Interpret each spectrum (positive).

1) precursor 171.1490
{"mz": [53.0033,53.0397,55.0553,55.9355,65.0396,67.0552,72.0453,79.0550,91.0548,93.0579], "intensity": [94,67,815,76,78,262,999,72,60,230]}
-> Likely formula C9H18N2O ([M+H]+, ion C9H19N2O+). Confidence 0.86. RT 274 s.
Structure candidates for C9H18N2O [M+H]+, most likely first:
3-Cyclohexyl-1,1-dimethylurea, CN(C)C(=O)NC1CCCCC1 (0.20)
2-[1-(aminomethyl)cyclobutyl]-N-ethylacetamide, CCNC(=O)CC1(CN)CCC1 (0.05)
something else (0.75)
Assigned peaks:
93.0579 = C6H7N+•
91.0548 = C7H7+ (loss of C2H12N2O)
79.0550 = C6H7+ (loss of C3H12N2O)
72.0453 = C3H6NO+ (loss of C6H13N)
67.0552 = C5H7+
65.0396 = C5H5+
55.0553 = C4H7+
53.0397 = C4H5+
53.0033 = C3HO+

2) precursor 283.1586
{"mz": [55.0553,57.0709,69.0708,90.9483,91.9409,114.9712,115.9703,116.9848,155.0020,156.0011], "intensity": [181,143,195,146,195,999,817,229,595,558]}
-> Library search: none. No confident formula. By mass alone: 69.0708 C5H9+. RT 274 s.

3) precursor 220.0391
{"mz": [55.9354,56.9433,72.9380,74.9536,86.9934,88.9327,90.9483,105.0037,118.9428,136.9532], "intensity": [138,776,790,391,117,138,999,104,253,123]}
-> Likely inorganic or metal-containing ion. Confidence 0.80. RT 277 s.

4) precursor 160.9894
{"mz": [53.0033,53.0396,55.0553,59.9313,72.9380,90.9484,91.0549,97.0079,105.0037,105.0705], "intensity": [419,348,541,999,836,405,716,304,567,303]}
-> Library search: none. No confident formula. RT 278 s.

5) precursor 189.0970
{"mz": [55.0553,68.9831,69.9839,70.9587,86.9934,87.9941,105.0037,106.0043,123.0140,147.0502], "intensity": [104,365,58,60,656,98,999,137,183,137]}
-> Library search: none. No confident formula. Mass differences fit C3H6 to 147.0502. RT 278 s.

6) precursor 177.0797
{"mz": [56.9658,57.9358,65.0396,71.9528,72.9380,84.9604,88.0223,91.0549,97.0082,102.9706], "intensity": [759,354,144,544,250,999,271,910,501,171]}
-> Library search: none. No confident formula. RT 279 s.

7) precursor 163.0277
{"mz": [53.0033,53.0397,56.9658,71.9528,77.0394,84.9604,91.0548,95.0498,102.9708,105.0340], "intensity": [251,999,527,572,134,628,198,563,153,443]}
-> Probably not a sample metabolite as such: calcium adduct ion, CaC5H10NONa+. Confidence 0.61. RT 279 s.

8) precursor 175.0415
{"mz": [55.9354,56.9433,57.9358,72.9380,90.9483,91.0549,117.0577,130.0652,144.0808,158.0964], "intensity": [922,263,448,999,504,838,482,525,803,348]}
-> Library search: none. No confident formula. RT 279 s.

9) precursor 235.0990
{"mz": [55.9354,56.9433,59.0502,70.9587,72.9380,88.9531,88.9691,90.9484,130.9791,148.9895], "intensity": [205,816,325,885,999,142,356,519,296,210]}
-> Probably not a sample metabolite as such: iron adduct ion, FeC9H23O3+. Confidence 0.78. RT 280 s.

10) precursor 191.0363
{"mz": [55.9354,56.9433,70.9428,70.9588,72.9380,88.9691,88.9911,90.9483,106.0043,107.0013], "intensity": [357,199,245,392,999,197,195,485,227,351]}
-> Probably not a sample metabolite as such: iron adduct ion, FeC6H15O3+. Confidence 0.94. RT 280 s.

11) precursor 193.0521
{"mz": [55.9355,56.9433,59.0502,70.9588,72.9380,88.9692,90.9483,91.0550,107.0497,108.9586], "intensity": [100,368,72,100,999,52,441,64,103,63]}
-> Probably not a sample metabolite as such: iron adduct ion, FeC6H17O3+. Confidence 0.95. RT 281 s.

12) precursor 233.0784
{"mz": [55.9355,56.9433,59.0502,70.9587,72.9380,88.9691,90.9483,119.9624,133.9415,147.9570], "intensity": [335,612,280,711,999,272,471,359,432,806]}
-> Likely formula C11H14O4 ([M+Na]+, ion C11H14NaO4+). Some main peaks are unassigned, so the spectrum may be mixed. RT 281 s.

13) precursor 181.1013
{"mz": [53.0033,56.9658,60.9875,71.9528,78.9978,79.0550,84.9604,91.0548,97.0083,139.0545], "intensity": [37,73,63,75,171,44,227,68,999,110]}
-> Probably not a sample metabolite as such: calcium adduct ion, CaC8H17N2+. Confidence 0.50. RT 282 s.

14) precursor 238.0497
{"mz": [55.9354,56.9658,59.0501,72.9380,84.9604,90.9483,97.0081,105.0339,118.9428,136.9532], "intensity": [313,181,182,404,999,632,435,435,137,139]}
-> Likely inorganic or metal-containing ion. Confidence 0.80. RT 283 s.

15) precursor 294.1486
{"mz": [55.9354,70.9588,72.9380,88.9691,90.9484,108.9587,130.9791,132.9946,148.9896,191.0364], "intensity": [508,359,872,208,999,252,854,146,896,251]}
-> Probably not a sample metabolite as such: iron adduct ion, FeC13H29NONa+. Confidence 0.71. RT 283 s.

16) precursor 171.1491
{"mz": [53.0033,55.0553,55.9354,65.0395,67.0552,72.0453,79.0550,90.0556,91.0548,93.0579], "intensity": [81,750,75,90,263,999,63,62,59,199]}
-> Tentatively 3-Cyclohexyl-1,1-dimethylurea, CN(C)C(=O)NC1CCCCC1 (C9H18N2O, [M+H]+). Confidence 0.55. RT 284 s.
Structure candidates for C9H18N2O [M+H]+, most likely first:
3-Cyclohexyl-1,1-dimethylurea, CN(C)C(=O)NC1CCCCC1 (0.55)
something else (0.45)
Assigned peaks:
93.0579 = C6H7N+•
91.0548 = C7H7+ (loss of C2H12N2O)
79.0550 = C6H7+ (loss of C3H12N2O)
72.0453 = C3H6NO+ (loss of C6H13N)
67.0552 = C5H7+
65.0395 = C5H5+
55.0553 = C4H7+
53.0033 = C3HO+

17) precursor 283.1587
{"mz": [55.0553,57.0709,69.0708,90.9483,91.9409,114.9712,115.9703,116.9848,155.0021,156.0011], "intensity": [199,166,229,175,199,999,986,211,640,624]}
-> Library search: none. No confident formula. By mass alone: 69.0708 C5H9+. RT 284 s.

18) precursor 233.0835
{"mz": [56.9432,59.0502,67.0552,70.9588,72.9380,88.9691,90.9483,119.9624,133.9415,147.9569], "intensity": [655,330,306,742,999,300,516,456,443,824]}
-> Probably not a sample metabolite as such: iron adduct ion, FeC9H21O3+. Confidence 0.85. RT 285 s.

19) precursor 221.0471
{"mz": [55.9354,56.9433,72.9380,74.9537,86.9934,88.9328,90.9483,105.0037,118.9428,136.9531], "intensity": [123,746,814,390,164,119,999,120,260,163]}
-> Likely inorganic or metal-containing ion. Confidence 0.80. RT 286 s.

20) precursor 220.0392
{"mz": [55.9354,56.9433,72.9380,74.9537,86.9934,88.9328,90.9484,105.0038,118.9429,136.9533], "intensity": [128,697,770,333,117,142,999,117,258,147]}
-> Likely inorganic or metal-containing ion. Confidence 0.80. RT 286 s.

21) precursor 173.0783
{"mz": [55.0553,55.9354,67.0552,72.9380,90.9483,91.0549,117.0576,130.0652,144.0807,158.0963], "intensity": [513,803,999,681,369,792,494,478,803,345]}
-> Ion formula probably C6H14NaO4+. Some main peaks are unassigned, so the spectrum may be mixed. RT 287 s.

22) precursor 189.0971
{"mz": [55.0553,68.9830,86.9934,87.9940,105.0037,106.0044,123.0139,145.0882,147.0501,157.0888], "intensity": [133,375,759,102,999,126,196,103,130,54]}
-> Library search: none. No confident formula. Mass differences fit C3H6 to 147.0501. RT 288 s.

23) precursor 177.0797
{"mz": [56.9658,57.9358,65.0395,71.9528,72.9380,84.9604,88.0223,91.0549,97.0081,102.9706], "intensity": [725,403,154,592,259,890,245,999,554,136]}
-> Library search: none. No confident formula. RT 288 s.

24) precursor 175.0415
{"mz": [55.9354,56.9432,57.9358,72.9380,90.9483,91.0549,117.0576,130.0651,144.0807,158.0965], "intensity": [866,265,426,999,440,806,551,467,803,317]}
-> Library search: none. No confident formula. RT 289 s.

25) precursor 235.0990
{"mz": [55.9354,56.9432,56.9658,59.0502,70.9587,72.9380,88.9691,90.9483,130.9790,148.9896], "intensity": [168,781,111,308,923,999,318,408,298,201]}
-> Probably not a sample metabolite as such: iron adduct ion, FeC9H23O3+. Confidence 0.78. RT 289 s.

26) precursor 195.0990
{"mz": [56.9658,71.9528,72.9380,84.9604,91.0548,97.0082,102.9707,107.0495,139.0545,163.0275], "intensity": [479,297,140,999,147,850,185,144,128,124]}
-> Likely formula C9H16O3 ([M+Na]+, ion C9H16NaO3+). Some main peaks are unassigned, so the spectrum may be mixed. RT 290 s.

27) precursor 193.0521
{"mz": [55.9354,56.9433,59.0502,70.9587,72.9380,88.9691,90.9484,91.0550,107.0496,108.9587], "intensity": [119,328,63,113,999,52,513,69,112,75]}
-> Probably not a sample metabolite as such: iron adduct ion, FeC6H17O3+. Confidence 0.95. RT 291 s.

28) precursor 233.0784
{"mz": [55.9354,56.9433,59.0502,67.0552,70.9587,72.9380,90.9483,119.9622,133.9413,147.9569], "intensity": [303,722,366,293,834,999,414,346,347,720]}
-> Likely formula C11H14O4 ([M+Na]+, ion C11H14NaO4+). Some main peaks are unassigned, so the spectrum may be mixed. RT 291 s.

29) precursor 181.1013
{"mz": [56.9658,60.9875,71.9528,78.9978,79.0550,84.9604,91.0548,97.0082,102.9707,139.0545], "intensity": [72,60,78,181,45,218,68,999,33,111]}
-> Probably not a sample metabolite as such: calcium adduct ion, CaC8H17N2+. Confidence 0.50. RT 291 s.

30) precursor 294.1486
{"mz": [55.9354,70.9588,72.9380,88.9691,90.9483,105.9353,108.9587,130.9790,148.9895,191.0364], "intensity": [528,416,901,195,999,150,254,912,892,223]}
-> Probably not a sample metabolite as such: iron adduct ion, FeC13H29NONa+. Confidence 0.71. RT 293 s.

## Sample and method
Organism: Desmonostoc muscorum
Mass spectrometer: Q Exactive Focus
Preparation in this study: SPE fractionation with n-hexane, ethyl acetate and methanol; analysed on a Q Exactive Focus.
This injection: material: cyanobacterial biomass extract; method: Q Exactive Focus; strain: LEGE 12446
Dataset: Desmonostoc muscorum LEGE 12446
Keywords: Cyanobacteria, Natural Products
